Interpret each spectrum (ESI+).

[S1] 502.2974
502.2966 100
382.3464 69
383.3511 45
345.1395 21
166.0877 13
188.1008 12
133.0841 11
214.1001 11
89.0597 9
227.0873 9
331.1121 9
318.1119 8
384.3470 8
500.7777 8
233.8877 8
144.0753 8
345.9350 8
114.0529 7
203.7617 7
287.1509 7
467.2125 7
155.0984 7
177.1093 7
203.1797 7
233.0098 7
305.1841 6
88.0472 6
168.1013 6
Ion formula probably C27H45NNaO4S+. This ion alone may not settle the call. Retention 237 s.

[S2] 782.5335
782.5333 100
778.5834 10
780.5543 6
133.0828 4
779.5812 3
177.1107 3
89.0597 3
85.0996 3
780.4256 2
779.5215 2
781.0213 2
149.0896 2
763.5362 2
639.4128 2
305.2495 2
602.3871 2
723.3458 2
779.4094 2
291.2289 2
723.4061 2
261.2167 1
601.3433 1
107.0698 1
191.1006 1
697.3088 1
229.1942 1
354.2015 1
Fragments with one fitting formula: 107.0698 C4H11O3+, 89.0597 C4H9O2+. Commonly read as 89.0597 (polyethylene glycol unit), though other structures fit. No confident formula. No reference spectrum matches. Retention 391 s.

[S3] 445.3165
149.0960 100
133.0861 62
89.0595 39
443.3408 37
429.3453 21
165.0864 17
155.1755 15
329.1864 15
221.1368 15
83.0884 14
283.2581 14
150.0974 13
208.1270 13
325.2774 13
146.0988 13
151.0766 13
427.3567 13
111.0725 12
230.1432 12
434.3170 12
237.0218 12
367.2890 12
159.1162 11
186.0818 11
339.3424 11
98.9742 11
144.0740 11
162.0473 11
Fragments with one fitting formula: 159.1162 C12H15+, 133.0861 C6H13O3+, 89.0595 C4H9O2+. Commonly read as 133.0861 (polyethylene glycol unit), 89.0595 (polyethylene glycol unit), though other structures fit. No confident formula. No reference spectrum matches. Retention 446 s.

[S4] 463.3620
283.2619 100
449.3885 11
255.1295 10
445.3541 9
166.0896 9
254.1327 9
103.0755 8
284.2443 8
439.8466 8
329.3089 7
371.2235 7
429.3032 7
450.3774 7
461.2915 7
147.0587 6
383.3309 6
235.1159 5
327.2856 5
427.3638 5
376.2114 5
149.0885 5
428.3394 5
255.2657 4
Ion formula probably C25H51O7+. (p = 0.64). Retention 453 s.
Fragment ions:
- 445.3541 C25H49O6+
- 283.2619 C18H35O2+
- 235.1159 C10H19O6+
- 103.0755 C5H11O2+

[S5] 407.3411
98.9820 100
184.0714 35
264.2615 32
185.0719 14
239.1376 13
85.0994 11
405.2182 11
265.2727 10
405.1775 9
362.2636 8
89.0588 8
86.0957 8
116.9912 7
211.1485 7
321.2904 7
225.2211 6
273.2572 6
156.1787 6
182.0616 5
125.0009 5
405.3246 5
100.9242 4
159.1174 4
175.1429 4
Fragments with one fitting formula: 89.0588 C4H9O2+, 86.0957 C5H12N+. No confident formula. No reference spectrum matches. Retention 525 s.

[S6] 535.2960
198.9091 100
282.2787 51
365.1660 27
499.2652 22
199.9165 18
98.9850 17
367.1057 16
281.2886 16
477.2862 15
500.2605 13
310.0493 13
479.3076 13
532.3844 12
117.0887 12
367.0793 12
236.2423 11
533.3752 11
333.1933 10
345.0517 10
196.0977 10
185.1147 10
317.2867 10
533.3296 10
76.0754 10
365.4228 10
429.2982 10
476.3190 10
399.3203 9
Precursor loses H2O + NH3 to 500.2605. Fragments with one fitting formula: 76.0754 C3H10NO+. No confident formula. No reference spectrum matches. Retention 532 s.

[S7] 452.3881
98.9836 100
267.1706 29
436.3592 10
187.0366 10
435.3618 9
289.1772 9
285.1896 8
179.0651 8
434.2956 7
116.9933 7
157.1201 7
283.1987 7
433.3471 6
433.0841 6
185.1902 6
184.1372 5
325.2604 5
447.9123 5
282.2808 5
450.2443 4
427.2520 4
Ion formula probably C24H55NO4P+. This ion alone may not settle the call. (p = 0.56). Retention 533 s.
Fragment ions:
- 267.1706 C12H28O4P+
- 185.1902 C12H25O+
- 98.9836 H4O4P+

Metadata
Species: Homo sapiens
Acquired on: maXis
Study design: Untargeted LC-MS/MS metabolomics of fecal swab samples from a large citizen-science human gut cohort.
Material: feces
Extract: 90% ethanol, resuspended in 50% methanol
Clinical group: healthy
Data set: AmericanGut3K dataset
Keywords: Fecal
